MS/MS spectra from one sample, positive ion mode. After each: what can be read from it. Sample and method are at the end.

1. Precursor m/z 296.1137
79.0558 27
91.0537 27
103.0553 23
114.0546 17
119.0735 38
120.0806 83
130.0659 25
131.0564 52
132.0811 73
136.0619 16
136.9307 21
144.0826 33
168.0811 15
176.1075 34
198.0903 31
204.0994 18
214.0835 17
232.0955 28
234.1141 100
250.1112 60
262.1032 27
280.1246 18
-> Likely formula C14H17NO6 ([M+H]+, ion C14H18NO6+). Retention time: 80 s.

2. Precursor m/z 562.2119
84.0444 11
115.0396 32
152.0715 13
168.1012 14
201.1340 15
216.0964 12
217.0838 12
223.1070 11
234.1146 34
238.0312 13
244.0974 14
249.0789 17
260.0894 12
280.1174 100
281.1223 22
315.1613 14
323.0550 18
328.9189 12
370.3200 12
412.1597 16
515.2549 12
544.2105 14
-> Best ion formula, uncertain: C24H36NO14+. This scan alone may not settle the call. (p = 0.71). Retention time: 80 s.
Assigned peaks: 412.1597 C19H26NO9+ | 315.1613 C22H21NO+• | 280.1174 C14H18NO5+ | 260.0894 C11H16O7+• | 249.0789 C16H11NO2+• | 244.0974 C14H14NO3+ | 168.1012 C9H14NO2+ | 152.0715 C8H10NO2+ | 115.0396 C5H7O3+ | 84.0444 C4H6NO+

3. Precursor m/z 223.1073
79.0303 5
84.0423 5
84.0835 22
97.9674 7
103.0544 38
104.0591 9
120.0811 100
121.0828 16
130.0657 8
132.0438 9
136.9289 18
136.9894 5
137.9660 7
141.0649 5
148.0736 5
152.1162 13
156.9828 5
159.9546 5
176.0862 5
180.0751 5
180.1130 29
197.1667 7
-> Best ion formula, uncertain: C11H15N2O3+. (p = 0.68). Retention time: 81 s.
Assigned peaks: 141.0649 C6H9N2O2+ (C5H6O lost) | 132.0438 C8H6NO+ (C3H9NO2 lost) | 130.0657 C9H8N+ (C2H7NO3 lost) | 120.0811 C8H10N+ | 103.0544 C8H7+

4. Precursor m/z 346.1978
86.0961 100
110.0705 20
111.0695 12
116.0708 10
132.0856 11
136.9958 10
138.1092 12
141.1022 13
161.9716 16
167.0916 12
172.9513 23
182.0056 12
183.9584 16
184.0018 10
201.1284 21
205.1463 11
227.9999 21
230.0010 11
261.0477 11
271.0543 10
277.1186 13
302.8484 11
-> Likely formula C15H27N3O6 ([M+H]+, ion C15H28N3O6+). This scan alone may not settle the call. (p = 0.86). Retention time: 82 s.
Assigned peaks: 205.1463 C13H19NO+• | 201.1284 C14H17O+ | 167.0916 C6H15O5+ | 141.1022 C7H13N2O+ | 116.0708 C5H10NO2+ | 110.0705 C5H8N3+ | 86.0961 C5H12N+

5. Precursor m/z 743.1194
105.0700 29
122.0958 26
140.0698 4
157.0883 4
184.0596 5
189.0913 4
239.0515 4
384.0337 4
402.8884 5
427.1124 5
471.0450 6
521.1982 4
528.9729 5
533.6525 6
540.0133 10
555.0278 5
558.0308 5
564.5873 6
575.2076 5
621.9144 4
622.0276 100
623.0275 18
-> By mass alone: 122.0958 C8H12N+, 105.0700 C8H9+. Formula: undetermined. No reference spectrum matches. Retention time: 85 s.

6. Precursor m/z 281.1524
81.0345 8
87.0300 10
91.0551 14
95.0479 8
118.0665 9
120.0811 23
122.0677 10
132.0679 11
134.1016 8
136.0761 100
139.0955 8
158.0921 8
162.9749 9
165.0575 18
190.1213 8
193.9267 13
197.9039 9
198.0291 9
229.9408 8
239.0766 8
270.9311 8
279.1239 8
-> By mass alone: 120.0811 C8H10N+, 91.0551 C7H7+. Formula: undetermined. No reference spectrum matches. Retention time: 87 s.

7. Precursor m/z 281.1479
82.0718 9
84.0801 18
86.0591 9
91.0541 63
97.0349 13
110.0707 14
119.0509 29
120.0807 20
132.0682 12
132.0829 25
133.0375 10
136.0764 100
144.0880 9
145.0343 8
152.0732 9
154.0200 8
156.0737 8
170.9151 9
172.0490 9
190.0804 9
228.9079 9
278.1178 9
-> Likely formula C14H20N2O4 ([M+H]+, ion C14H21N2O4+). This scan alone may not settle the call. (p = 0.85). Retention time: 89 s.
Assigned peaks: 136.0764 C8H10NO+ | 132.0682 C8H8N2+• | 120.0807 C8H10N+ | 91.0541 C7H7+ | 86.0591 C4H8NO+ | 84.0801 C5H10N+
Possible structures (probability): 2-(butylcarbamoylamino)-3-(4-hydroxyphenyl)propanoic acid, CCCCNC(=O)NC(Cc1ccc(O)cc1)C(=O)O as [M+H]+ 4% | CCC=CC(=O)NC(Cc1ccc(O)cc1)C(=O)O as [M+NH4]+ 3% | Tyrosyl-Valine, CC(C)C(NC(=O)C(N)Cc1ccc(O)cc1)C(=O)O as [M+H]+ 3% | CCC(C)NC(=O)NC(Cc1ccc(O)cc1)C(=O)O as [M+H]+ 3% | other 87%

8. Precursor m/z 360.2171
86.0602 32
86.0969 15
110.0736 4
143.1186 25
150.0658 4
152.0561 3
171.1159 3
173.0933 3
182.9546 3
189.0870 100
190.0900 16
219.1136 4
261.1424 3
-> Best ion formula, uncertain: C21H30NO4+. This scan alone may not settle the call. Some main peaks are unassigned, so the spectrum may be mixed. Retention time: 93 s.

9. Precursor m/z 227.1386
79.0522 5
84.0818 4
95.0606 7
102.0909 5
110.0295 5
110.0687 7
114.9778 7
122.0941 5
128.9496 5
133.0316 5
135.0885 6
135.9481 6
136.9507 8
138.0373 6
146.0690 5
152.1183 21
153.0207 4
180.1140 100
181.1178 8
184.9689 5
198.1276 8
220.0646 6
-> By mass alone: 95.0606 C5H7N2+. Candidate ion formulas, none certain: C11H19N2O3+, score 0.09. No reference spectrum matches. Retention time: 93 s.

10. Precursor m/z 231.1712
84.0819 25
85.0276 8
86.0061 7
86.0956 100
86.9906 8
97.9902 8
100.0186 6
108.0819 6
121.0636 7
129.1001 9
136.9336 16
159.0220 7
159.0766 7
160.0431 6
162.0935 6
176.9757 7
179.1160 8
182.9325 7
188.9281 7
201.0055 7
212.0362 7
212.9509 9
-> Likely formula C11H22N2O3 ([M+H]+, ion C11H23N2O3+). This scan alone may not settle the call. (p = 0.75). Retention time: 94 s.
Assigned peaks: 159.0766 C6H11N2O3+ (C5H12 lost) | 86.0956 C5H12N+ | 85.0276 C4H5O2+

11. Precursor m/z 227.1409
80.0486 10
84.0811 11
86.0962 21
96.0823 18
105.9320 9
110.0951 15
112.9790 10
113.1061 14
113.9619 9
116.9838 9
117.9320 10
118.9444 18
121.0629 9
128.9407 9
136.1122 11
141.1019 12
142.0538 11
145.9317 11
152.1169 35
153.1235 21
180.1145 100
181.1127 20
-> By mass alone: 136.1122 C9H14N+, 84.0811 C5H10N+. Formula: undetermined. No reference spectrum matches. Retention time: 96 s.

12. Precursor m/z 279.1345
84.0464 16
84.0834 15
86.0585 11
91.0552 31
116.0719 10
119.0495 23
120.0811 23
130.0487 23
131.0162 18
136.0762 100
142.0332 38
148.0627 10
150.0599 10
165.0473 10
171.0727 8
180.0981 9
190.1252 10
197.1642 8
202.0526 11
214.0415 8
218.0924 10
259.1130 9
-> The ion is C14H19N2O4+. This scan alone may not settle the call. Retention time: 99 s.

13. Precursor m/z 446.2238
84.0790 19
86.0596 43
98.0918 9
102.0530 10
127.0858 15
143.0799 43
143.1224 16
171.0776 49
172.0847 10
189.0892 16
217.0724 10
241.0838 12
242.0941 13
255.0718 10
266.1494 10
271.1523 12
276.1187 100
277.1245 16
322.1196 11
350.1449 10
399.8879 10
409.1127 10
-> Likely formula C18H31N5O8 ([M+H]+, ion C18H32N5O8+). This scan alone may not settle the call. (p = 0.89). Retention time: 100 s.
Assigned peaks: 350.1449 C15H20N5O5+ (C3H12O3 lost) | 276.1187 C10H18N3O6+ | 266.1494 C13H20N3O3+ | 255.0718 C9H11N4O5+ | 242.0941 C15H14O3+• | 241.0838 C13H11N3O2+• | 217.0724 C10H9N4O2+ | 189.0892 C10H11N3O+• | 127.0858 C6H11N2O+ | 86.0596 C4H8NO+

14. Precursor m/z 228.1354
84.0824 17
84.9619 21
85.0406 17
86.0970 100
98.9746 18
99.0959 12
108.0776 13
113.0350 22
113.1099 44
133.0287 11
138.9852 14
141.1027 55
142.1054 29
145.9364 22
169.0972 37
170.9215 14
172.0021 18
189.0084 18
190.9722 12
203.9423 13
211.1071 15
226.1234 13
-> The ion is C10H18N3O3+. This scan alone may not settle the call. Some main peaks are unassigned, so the spectrum may be mixed. Retention time: 100 s.

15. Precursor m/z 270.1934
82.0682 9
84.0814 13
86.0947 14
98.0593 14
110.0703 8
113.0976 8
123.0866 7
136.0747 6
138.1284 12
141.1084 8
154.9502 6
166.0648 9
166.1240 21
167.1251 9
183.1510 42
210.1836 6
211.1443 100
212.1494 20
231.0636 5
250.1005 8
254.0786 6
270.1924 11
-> Likely formula C12H23N5O2 ([M+H]+, ion C12H24N5O2+). This scan alone may not settle the call. (p = 0.91). Retention time: 101 s.
Assigned peaks: 270.1924 precursor | 211.1443 C11H19N2O2+ (CH5N3 lost) | 138.1284 C9H16N+ | 110.0703 C5H8N3+ | 98.0593 C5H8NO+ | 84.0814 C5H10N+
Possible structures for C12H23N5O2 [M+H]+ (probability): cyclo(L-Leu-Arg), CC(C)CC1NC(=O)C(CCCNC(=N)N)NC1=O 31% | CCC(C)C1NC(=O)C(CCCNC(=N)N)NC1=O (in silico) 6% | other 63%

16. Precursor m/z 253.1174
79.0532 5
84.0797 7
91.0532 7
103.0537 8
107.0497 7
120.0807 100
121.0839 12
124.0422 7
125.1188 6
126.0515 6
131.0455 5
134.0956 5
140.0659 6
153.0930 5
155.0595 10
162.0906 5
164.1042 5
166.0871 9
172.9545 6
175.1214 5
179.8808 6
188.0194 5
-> Likely formula C12H16N2O4 ([M+H]+, ion C12H17N2O4+). This scan alone may not settle the call. (p = 0.89). Retention time: 102 s.
Assigned peaks: 166.0871 C9H12NO2+ (C3H5NO2 lost) | 162.0906 C10H12NO+ (C2H5NO3 lost) | 155.0595 C10H7N2+ (C2H10O4 lost) | 134.0956 C9H12N+ | 131.0455 C4H7N2O3+ | 120.0807 C8H10N+ | 107.0497 C7H7O+ | 103.0537 C8H7+

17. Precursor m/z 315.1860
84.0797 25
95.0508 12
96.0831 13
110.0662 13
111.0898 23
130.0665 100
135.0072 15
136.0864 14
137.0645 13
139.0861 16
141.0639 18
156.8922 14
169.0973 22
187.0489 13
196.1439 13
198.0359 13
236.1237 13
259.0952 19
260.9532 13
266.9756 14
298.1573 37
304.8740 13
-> By mass alone: 136.0864 C7H10N3+. Formula: undetermined. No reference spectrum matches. Retention time: 104 s.

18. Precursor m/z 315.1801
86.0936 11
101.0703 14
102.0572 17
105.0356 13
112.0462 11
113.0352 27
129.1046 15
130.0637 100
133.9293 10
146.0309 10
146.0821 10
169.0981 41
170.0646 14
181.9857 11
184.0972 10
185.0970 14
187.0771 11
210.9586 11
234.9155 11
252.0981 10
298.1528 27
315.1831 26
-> Best ion formula, uncertain: C17H23N4O2+. This scan alone may not settle the call. Retention time: 106 s.

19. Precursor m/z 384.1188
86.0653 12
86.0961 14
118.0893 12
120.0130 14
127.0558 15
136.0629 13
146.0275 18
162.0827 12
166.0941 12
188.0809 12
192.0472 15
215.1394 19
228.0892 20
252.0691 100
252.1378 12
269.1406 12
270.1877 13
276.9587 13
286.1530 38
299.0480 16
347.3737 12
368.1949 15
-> By mass alone: 86.0961 C5H12N+. Formula: undetermined. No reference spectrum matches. Retention time: 108 s.

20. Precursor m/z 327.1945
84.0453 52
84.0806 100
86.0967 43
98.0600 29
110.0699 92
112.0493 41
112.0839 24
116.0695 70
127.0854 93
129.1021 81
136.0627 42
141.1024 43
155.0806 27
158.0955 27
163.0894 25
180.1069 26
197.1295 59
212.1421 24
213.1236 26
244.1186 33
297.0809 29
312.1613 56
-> By mass alone: 141.1024 C7H13N2O+, 86.0967 C5H12N+, 84.0806 C5H10N+, 84.0453 C4H6NO+. Formula: undetermined. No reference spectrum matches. Retention time: 113 s.

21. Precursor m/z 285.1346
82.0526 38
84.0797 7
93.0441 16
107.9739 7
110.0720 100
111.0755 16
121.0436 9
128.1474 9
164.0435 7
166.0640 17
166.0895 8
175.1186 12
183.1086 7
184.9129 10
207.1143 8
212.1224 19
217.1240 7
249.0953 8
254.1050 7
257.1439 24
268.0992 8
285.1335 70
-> [M+H]+ of C15H16N4O2; a weak lead is CYCLO(-HIS-PHE), O=C1NC(Cc2cnc[nH]2)C(=O)NC1Cc1ccccc1 or something close to it. (p = 0.50). Retention time: 114 s.
Assigned peaks: 285.1335 precursor | 110.0720 C5H8N3+ | 93.0441 C5H5N2+
Possible structures for C15H16N4O2 [M+H]+ (probability): CYCLO(-HIS-PHE), O=C1NC(Cc2cnc[nH]2)C(=O)NC1Cc1ccccc1 50% | other 50%

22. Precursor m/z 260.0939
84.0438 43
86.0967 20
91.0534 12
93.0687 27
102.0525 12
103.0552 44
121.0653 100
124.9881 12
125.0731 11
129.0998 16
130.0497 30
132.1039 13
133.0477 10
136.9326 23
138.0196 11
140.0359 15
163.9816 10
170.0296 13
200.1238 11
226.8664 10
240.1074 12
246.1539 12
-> The ion is C11H18NO4S+. This scan alone may not settle the call. Retention time: 114 s.

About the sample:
Source given for the study: multiple bacteria species
Mass spectrometer: maXis
Extract: methanol
Method: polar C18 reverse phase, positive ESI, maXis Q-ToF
Time: 72 h anaerobic incubation
Medium: fecal culture medium with bile salts
Strain: Bifidobacterium sp. MSTE12
Material: bacterial culture
Dataset: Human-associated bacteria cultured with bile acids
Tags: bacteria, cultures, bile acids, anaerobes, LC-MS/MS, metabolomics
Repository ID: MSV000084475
